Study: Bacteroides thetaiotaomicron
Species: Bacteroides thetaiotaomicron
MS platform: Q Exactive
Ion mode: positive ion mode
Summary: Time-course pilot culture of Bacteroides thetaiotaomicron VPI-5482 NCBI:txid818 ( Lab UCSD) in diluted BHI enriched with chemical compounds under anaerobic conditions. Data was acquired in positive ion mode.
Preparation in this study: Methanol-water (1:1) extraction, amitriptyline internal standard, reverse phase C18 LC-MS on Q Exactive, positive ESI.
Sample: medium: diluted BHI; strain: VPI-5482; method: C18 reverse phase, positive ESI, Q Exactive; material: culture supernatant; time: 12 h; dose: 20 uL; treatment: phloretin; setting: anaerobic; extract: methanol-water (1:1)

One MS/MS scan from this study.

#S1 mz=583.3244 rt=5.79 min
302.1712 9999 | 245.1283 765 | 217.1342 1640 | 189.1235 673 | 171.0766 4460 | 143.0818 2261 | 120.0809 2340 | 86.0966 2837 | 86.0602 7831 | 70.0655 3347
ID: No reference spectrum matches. No formula scored well. By mass alone: 171.0766 C7H11N2O3+, 143.0818 C6H11N2O2+, 120.0809 C8H10N+, 86.0966 C5H12N+, 86.0602 C4H8NO+, 70.0655 C4H8N+. Often a marker: 120.0809 (phenylalanine immonium), 86.0966 (leucine or isoleucine immonium), 70.0655 (proline immonium); isomers are possible.
